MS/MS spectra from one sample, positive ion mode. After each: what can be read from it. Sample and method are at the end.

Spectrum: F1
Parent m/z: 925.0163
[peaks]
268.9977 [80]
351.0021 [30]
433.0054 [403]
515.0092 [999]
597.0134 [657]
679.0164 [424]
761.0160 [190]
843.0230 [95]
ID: Probably not a sample metabolite as such: salt cluster ion, C22H33O22Na12+. Estimated probability 0.77. RT = 5.6 min

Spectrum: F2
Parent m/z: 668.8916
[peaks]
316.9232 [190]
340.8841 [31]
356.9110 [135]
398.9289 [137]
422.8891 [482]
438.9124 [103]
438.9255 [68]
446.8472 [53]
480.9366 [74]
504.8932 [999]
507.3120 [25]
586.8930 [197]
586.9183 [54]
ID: Likely inorganic or metal-containing ion. Estimated probability 0.80. RT = 5.7 min

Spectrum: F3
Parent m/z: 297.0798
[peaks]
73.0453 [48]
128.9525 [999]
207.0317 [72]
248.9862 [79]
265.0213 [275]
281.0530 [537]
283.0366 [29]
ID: Likely siloxane background ion. This scan alone may not settle the call. Estimated probability 0.93. RT = 5.7 min

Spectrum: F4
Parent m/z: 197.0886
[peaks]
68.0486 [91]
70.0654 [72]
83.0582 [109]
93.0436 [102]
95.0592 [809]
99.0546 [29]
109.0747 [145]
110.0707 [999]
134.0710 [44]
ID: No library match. Formula candidates: C9H13N2O3+, score 0.40. Low-mass fragments fit 70.0654 C4H8N+. RT = 5.7 min

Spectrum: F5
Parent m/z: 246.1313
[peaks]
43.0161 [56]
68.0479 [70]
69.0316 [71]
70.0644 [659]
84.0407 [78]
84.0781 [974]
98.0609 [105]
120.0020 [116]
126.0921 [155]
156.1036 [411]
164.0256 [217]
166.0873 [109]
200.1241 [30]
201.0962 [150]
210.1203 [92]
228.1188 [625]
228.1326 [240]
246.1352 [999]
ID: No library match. Formula: undetermined. Mass differences fit C6H10O5 to 84.0781. Low-mass fragments fit 70.0644 C4H8N+, 43.0161 C2H3O+. Often a marker: 70.0644 (proline immonium); isomers are possible. RT = 5.7 min

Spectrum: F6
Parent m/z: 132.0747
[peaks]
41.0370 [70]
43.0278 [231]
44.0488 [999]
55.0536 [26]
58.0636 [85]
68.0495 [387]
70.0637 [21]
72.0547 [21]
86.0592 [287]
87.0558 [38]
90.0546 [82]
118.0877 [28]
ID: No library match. Formula candidates: C4H10N3O2+, score 0.46. Low-mass fragments fit 90.0546 C3H8NO2+, 86.0592 C4H8NO+, 58.0636 C3H8N+, 44.0488 C2H6N+. RT = 5.7 min

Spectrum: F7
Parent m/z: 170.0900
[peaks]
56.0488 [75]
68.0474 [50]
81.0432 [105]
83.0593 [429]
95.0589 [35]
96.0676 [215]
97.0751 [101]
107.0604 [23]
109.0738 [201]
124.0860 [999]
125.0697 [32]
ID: Likely 1-Methyl-L-histidine, Cn1cnc(CC(N)C(=O)O)c1 (C7H11N3O2, [M+H]+). Likely class: Carboxylic acids and derivatives. Estimated probability 0.74. RT = 5.7 min.
Peak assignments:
56.0488 C3H6N+
68.0474 C4H6N+
81.0432 C4H5N2+ (C3H7NO2 lost)
83.0593 C4H7N2+ (C3H5NO2 lost)
97.0751 C5H9N2+ (C2H3NO2 lost)
109.0738 C6H9N2+ (CH3NO2 lost)
124.0860 C6H10N3+ (CH2O2 lost)
Candidates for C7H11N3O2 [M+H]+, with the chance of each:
74% 1-Methyl-L-histidine, Cn1cnc(CC(N)C(=O)O)c1
26% none of these

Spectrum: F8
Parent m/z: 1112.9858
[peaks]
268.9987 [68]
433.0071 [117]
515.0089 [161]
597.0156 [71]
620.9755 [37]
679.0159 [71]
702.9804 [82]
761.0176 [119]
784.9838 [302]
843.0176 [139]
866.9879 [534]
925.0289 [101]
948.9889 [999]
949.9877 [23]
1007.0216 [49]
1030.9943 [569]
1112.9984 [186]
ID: Probably not a sample metabolite as such: salt cluster ion, C24H39O28Na13K+. Estimated probability 0.78. RT = 5.6 min

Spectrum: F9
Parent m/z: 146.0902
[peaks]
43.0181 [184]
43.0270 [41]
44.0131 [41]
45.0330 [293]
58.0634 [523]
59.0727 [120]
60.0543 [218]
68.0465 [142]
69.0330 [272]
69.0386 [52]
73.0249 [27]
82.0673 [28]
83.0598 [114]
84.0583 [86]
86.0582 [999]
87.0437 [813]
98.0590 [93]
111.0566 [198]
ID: Likely 4-guanidinobutanoic acid, NC(N)=NCCCC(=O)O (C5H11N3O2, [M+H]+). Likely class: Carboxylic acids and derivatives. Estimated probability 0.73. RT = 5.7 min.
Peak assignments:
43.0181 C2H3O+
44.0131 CH2NO+
45.0330 C2H5O+
58.0634 C3H8N+ (C2H4N2O2 lost)
69.0330 C4H5O+ (CH7N3O lost)
83.0598 C4H7N2+ (CH5NO2 lost)
86.0582 C4H8NO+ (CH4N2O lost)
87.0437 C4H7O2+ (CH5N3 lost)
Candidates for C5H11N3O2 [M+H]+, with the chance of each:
73% 4-guanidinobutanoic acid, NC(N)=NCCCC(=O)O
27% none of these

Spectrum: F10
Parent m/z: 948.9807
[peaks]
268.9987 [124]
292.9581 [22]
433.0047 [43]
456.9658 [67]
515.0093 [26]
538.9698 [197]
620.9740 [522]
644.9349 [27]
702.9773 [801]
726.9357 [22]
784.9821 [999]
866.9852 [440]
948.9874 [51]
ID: Probably not a sample metabolite as such: salt cluster ion, C20H33O24Na11K+. Estimated probability 0.79. RT = 5.6 min

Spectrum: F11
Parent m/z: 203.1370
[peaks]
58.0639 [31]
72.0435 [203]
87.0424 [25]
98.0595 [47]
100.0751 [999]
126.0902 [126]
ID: Tentatively N-Acetylisoputreanine, CC(=O)NCCCNCCCC(=O)O (C9H18N2O3, [M+H]+). Likely class: Carboxylic acids and derivatives. Estimated probability 0.68. RT = 5.7 min.
Peak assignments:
72.0435 C3H6NO+
98.0595 C5H8NO+
100.0751 C5H10NO+
126.0902 C7H12NO+ (C2H7NO2 lost)
Candidates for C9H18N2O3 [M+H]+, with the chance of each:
68% N-Acetylisoputreanine, CC(=O)NCCCNCCCC(=O)O
32% none of these

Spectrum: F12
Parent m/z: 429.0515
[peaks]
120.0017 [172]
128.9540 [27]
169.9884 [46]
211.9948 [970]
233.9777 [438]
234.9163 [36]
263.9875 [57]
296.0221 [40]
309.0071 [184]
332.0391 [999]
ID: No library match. Formula candidates: C11H19N4O10P2+, score 0.14. RT = 5.7 min

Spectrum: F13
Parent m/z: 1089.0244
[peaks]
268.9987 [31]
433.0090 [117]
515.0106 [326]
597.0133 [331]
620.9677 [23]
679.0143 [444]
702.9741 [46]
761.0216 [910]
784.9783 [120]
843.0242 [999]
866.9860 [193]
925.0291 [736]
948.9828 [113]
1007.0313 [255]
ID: Probably not a sample metabolite as such: salt cluster ion, C26H39O26Na14+. Estimated probability 0.90. RT = 5.6 min

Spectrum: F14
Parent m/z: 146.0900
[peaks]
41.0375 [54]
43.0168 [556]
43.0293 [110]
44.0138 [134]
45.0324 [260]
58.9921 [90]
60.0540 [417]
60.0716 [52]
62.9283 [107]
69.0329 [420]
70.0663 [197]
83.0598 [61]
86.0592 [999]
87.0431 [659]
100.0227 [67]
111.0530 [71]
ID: Tentatively 4-guanidinobutanoic acid, NC(N)=NCCCC(=O)O (C5H11N3O2, [M+H]+). Likely class: Carboxylic acids and derivatives. Estimated probability 0.63. RT = 5.7 min.
Peak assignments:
41.0375 C3H5+
43.0168 C2H3O+
44.0138 CH2NO+
45.0324 C2H5O+
69.0329 C4H5O+ (CH7N3O lost)
70.0663 C4H8N+ (CH4N2O2 lost)
83.0598 C4H7N2+ (CH5NO2 lost)
86.0592 C4H8NO+ (CH4N2O lost)
87.0431 C4H7O2+ (CH5N3 lost)
111.0530 C5H7N2O+ (H2O + NH3 lost)
Candidates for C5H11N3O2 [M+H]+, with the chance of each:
63% 4-guanidinobutanoic acid, NC(N)=NCCCC(=O)O
4% 4-(hydrazinylmethylideneamino)butanoic acid, NN=CNCCCC(=O)O
33% none of these

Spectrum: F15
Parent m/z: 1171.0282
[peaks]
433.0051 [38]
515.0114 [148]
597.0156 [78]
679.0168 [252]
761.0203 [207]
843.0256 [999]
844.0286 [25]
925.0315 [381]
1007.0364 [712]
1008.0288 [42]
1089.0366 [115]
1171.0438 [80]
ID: Probably not a sample metabolite as such: salt cluster ion, C28H42O28Na15+. Estimated probability 0.93. RT = 5.6 min

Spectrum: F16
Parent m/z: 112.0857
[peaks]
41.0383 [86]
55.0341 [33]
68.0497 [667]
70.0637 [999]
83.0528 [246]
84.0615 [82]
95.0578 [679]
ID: Tentatively Histamine, NCCc1c[nH]cn1 (C5H9N3, [M+H]+). Estimated probability 0.51. RT = 5.7 min.
Peak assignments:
41.0383 C3H5+ (C2H5N3 lost)
68.0497 C4H6N+ (CH4N2 lost)
70.0637 C4H8N+ (CH2N2 lost)
Candidates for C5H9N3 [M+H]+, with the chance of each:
51% Histamine, NCCc1c[nH]cn1
10% 2,5-dihydropyrrole-1-carboximidamide, N=C(N)N1CC=CC1
3% 5-imino-3,4-dihydro-2H-pyridin-6-amine, N=C1CCCN=C1N
36% none of these

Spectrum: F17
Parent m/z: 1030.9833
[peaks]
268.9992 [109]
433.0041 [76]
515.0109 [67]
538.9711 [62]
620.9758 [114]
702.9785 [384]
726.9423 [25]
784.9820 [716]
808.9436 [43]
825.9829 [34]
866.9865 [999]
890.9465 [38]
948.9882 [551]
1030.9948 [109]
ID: Probably not a sample metabolite as such: salt cluster ion, C22H36O26Na12K+. Estimated probability 0.75. RT = 5.6 min

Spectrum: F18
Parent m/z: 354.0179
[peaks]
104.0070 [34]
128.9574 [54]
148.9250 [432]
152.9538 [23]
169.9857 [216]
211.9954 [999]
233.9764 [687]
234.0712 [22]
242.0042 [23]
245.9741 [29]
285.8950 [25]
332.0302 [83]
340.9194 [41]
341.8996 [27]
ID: Likely inorganic or metal-containing ion. Estimated probability 0.80. RT = 5.7 min

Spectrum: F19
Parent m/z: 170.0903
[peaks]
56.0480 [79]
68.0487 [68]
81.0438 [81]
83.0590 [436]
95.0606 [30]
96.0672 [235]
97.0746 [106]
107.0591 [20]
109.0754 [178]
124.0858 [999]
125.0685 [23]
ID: Likely 1-Methyl-L-histidine, Cn1cnc(CC(N)C(=O)O)c1 (C7H11N3O2, [M+H]+). Likely class: Carboxylic acids and derivatives. Estimated probability 0.74. RT = 5.7 min.
Peak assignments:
56.0480 C3H6N+
68.0487 C4H6N+
81.0438 C4H5N2+ (C3H7NO2 lost)
83.0590 C4H7N2+ (C3H5NO2 lost)
97.0746 C5H9N2+ (C2H3NO2 lost)
109.0754 C6H9N2+ (CH3NO2 lost)
124.0858 C6H10N3+ (CH2O2 lost)
Candidates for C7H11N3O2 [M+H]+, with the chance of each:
74% 1-Methyl-L-histidine, Cn1cnc(CC(N)C(=O)O)c1
26% none of these

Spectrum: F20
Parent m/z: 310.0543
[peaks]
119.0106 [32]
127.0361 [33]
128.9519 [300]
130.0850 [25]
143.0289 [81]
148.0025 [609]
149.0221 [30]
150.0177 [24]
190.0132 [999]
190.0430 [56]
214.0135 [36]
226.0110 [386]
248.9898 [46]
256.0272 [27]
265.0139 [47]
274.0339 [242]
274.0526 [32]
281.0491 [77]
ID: Ion C8H17NNaO8S+, likely [M+Na]+ of C8H17NO8S; structure open. Estimated probability 0.84. RT = 5.7 min.
Peak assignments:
143.0289 C4H8NaO4+
148.0025 C2H7NNaO3S+
190.0132 C4H9NNaO4S+
Candidates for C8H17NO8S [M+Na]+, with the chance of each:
18% O=CC(NCCS(=O)(=O)O)C(O)C(O)C(O)CO (in silico)
82% none of these

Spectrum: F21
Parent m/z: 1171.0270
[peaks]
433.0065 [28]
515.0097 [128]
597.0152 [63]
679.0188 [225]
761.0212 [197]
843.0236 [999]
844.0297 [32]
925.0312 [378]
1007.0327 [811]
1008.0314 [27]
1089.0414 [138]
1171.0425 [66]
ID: Probably not a sample metabolite as such: salt cluster ion, C28H42O28Na15+. Estimated probability 0.93. RT = 5.6 min

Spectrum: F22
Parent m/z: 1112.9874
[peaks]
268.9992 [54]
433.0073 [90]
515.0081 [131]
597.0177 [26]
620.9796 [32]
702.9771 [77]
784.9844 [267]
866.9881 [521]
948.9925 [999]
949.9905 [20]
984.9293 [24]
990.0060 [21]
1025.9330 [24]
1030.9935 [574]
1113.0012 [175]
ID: Probably not a sample metabolite as such: salt cluster ion, C24H39O28Na13K+. Estimated probability 0.78. RT = 5.6 min

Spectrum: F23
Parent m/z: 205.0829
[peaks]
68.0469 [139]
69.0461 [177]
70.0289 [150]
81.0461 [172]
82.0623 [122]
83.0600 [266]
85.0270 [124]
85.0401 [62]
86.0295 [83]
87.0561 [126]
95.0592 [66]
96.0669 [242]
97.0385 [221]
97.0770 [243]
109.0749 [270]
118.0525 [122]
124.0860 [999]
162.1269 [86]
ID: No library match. Formula: undetermined. Low-mass fragments fit 97.0770 C5H9N2+, 87.0561 C3H7N2O+, 85.0401 C3H5N2O+, 81.0461 C4H5N2+, 70.0289 C3H4NO+, 69.0461 C3H5N2+. RT = 5.7 min

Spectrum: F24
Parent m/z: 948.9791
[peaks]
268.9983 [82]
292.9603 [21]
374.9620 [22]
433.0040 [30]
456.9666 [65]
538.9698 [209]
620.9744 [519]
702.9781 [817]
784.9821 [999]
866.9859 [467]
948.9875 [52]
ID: Probably not a sample metabolite as such: salt cluster ion, C20H33O24Na11K+. Estimated probability 0.79. RT = 5.6 min

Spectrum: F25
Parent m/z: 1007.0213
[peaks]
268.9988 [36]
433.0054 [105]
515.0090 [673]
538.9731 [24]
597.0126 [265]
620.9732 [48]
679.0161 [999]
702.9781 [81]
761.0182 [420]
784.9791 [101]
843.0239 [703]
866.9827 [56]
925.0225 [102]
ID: Probably not a sample metabolite as such: salt cluster ion, C24H36O24Na13+. Estimated probability 0.92. RT = 5.6 min

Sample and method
Study design: Metabolites in vinegar were profiled by UPLC-QTOF-MS.
Preparation in this study: UPLC-QTOF-MS of vinegar, positive mode.
Run type: pooled QC
Method: positive mode UPLC-QTOF
Title: Analysis of metabolites in vinegar using UPLC-Qtof-MS
